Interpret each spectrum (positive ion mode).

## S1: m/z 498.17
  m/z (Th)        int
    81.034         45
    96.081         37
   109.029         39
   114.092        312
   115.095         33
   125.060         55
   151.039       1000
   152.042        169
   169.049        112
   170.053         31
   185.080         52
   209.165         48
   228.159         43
Ion formula probably C23H29O12+. What was isolated is the M+1 isotope of that ion. Observed at 2.5 min.

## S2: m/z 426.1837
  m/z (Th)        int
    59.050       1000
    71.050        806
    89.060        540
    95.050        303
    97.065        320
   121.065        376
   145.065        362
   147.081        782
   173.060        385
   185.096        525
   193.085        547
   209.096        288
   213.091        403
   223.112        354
Ion C21H29O9+, likely [M+H]+ of C21H28O9; structure open. What was isolated is the M+1 isotope of that ion. Observed at 2.6 min.

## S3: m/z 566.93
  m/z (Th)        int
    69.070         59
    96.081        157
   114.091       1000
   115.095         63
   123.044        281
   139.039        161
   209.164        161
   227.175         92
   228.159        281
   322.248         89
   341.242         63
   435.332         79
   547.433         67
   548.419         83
Low-mass fragments fit 139.039 C7H7O3+, 123.044 C7H7O2+, 114.091 C6H12NO+, 96.081 C6H10N+, 69.070 C5H9+. Observed at 2.6 min.

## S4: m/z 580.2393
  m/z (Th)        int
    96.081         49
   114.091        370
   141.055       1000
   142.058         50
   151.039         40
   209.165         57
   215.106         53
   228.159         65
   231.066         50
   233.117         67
Low-mass fragments fit 141.055 C7H9O3+, 114.091 C6H12NO+. Observed at 2.7 min.

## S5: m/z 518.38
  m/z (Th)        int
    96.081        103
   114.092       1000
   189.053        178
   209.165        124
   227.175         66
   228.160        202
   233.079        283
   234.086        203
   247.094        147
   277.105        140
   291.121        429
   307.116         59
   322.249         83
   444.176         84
Low-mass fragments fit 114.092 C6H12NO+, 96.081 C6H10N+. Observed at 2.7 min.

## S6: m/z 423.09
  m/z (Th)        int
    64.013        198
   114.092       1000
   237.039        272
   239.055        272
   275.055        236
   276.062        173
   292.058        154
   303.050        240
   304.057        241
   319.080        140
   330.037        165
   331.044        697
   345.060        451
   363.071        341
Low-mass fragments fit 114.092 C6H12NO+. Observed at 2.7 min.

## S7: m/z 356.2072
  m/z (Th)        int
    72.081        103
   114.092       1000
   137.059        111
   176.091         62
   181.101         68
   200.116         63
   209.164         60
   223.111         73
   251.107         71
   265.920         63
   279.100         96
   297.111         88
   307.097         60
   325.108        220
Low-mass fragments fit 114.092 C6H12NO+, 72.081 C4H10N+. Observed at 2.7 min.

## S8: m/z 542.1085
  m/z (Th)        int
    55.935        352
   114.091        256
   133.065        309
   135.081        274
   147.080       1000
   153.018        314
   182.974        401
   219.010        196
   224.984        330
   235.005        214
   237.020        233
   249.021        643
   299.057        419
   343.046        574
Low-mass fragments fit 135.081 C9H11O+, 133.065 C9H9O+, 114.091 C6H12NO+. Observed at 2.8 min.

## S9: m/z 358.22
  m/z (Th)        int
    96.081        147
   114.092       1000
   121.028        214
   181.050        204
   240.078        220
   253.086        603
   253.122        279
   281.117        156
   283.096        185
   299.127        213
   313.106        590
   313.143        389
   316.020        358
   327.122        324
Low-mass fragments fit 121.028 C7H5O2+, 114.092 C6H12NO+, 96.081 C6H10N+. Observed at 2.8 min.

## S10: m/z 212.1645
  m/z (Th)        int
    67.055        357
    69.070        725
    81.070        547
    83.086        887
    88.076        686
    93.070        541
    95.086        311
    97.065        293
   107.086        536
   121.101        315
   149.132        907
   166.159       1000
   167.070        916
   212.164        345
Low-mass fragments fit 149.132 C11H17+, 121.101 C9H13+, 107.086 C8H11+, 97.065 C6H9O+, 95.086 C7H11+, 93.070 C7H9+, 88.076 C4H10NO+, 83.086 C6H11+, 81.070 C6H9+, 69.070 C5H9+, 67.055 C5H7+. Observed at 3.0 min.

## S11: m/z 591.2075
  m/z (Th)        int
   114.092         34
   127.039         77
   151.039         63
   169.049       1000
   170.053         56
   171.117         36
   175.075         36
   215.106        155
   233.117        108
Low-mass fragments fit 151.039 C8H7O3+, 127.039 C6H7O3+. Observed at 3.1 min.

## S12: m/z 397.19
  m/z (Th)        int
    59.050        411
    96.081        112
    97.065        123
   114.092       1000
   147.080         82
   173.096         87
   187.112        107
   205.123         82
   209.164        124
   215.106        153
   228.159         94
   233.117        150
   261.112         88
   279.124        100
Low-mass fragments fit 147.080 C10H11O+, 114.092 C6H12NO+, 97.065 C6H9O+, 96.081 C6H10N+. Observed at 3.1 min.

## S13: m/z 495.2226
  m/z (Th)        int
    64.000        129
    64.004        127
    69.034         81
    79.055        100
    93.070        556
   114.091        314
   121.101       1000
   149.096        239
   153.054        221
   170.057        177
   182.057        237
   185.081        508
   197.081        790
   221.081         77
Low-mass fragments fit 121.101 C9H13+, 114.091 C6H12NO+, 93.070 C7H9+, 79.055 C6H7+, 69.034 C4H5O+. Observed at 3.2 min.

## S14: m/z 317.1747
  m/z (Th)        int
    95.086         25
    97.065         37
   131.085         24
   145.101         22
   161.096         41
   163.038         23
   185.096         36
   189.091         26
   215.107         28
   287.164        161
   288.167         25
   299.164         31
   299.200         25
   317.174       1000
Low-mass fragments fit 145.101 C11H13+, 131.085 C10H11+, 97.065 C6H9O+, 95.086 C7H11+. Observed at 3.2 min.

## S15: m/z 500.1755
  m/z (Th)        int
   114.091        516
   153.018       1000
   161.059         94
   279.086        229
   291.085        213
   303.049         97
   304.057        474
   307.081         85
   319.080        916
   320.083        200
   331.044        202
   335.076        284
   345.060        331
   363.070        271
Low-mass fragments fit 114.091 C6H12NO+. Observed at 3.3 min.

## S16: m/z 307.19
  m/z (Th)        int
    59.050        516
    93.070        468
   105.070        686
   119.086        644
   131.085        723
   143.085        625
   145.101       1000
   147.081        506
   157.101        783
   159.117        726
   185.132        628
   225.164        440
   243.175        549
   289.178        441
Low-mass fragments fit 159.117 C12H15+, 157.101 C12H13+, 145.101 C11H13+, 143.085 C11H11+, 131.085 C10H11+, 119.086 C9H11+, 105.070 C8H9+, 93.070 C7H9+. Observed at 3.4 min.

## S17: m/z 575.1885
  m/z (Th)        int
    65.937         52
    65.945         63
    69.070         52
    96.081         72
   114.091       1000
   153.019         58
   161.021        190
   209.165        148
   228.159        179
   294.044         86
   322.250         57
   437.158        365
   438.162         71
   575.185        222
Low-mass fragments fit 114.091 C6H12NO+, 96.081 C6H10N+, 69.070 C5H9+. Observed at 3.4 min.

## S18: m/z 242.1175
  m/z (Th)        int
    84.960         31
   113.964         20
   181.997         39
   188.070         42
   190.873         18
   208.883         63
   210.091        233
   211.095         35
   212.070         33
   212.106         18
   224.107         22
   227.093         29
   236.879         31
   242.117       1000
Not annotated. Observed at 3.4 min.

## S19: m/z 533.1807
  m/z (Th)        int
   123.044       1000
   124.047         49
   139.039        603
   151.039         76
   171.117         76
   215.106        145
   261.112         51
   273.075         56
Low-mass fragments fit 171.117 C13H15+, 151.039 C8H7O3+, 139.039 C7H7O3+, 123.044 C7H7O2+. Observed at 3.4 min.

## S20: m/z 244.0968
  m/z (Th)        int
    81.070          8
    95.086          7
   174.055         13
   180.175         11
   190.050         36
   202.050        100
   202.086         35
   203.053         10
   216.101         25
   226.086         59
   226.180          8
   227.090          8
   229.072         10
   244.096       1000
Low-mass fragments fit 95.086 C7H11+, 81.070 C6H9+. Observed at 3.5 min.

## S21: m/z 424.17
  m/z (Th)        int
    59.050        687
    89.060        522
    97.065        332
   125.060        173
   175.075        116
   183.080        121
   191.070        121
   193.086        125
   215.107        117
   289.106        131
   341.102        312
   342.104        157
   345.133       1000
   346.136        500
Low-mass fragments fit 125.060 C7H9O2+, 97.065 C6H9O+, 89.060 C4H9O2+. Commonly read as 89.060 (polyethylene glycol unit), though other structures fit. Observed at 3.5 min.

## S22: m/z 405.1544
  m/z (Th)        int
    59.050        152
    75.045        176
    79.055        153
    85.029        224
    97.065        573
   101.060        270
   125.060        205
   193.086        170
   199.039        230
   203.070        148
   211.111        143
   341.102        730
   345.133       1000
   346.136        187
Low-mass fragments fit 125.060 C7H9O2+, 101.060 C5H9O2+, 97.065 C6H9O+, 85.029 C4H5O2+, 79.055 C6H7+, 75.045 C3H7O2+. Observed at 3.5 min.

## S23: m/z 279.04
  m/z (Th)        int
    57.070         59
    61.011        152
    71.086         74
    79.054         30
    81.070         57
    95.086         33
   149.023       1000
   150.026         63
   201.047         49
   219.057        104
Low-mass fragments fit 71.086 C5H11+, 57.070 C4H9+. Observed at 3.5 min.

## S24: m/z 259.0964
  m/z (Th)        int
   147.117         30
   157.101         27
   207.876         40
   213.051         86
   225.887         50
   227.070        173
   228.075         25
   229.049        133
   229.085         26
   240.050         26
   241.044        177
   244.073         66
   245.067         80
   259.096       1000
Not annotated. Observed at 3.6 min.

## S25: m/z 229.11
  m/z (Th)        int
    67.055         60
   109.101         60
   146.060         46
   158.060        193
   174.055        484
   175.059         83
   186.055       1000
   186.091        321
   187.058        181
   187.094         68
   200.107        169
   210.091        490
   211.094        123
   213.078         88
Low-mass fragments fit 158.060 C10H8NO+, 109.101 C8H13+, 67.055 C5H7+. Observed at 3.6 min.

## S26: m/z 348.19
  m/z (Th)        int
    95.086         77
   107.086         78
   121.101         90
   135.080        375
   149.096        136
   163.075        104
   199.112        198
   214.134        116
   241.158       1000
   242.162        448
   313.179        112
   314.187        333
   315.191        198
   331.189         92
Low-mass fragments fit 135.080 C9H11O+, 121.101 C9H13+, 107.086 C8H11+, 95.086 C7H11+. Observed at 3.7 min.

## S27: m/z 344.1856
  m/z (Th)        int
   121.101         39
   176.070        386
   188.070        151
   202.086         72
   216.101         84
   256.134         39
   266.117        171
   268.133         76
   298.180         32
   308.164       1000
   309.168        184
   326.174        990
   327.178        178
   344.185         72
Not annotated. Observed at 3.8 min.

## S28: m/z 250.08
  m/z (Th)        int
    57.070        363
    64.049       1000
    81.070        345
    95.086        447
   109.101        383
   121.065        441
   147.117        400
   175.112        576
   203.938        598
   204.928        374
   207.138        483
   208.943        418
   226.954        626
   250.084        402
Low-mass fragments fit 57.070 C4H9+. Observed at 3.9 min.

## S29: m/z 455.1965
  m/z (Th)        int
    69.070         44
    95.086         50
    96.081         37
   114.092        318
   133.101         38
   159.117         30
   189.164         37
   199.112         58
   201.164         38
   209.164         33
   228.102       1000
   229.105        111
The ion at 228.102 would be the monomer if this is a proton-bound dimer. Low-mass fragments fit 114.092 C6H12NO+, 95.086 C7H11+. Observed at 3.9 min.

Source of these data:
Species: Euphorbiaceae
MS platform: Q-Exactive Plus
Preparation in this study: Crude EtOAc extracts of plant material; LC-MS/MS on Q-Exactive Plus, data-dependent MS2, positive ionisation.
Material: plant crude extract
Extract: ethyl acetate
Setting: New Caledonia
Method: Q-Exactive Plus, ddMS2, positive mode
Project: New Caledonian Euphorbiaceae part2
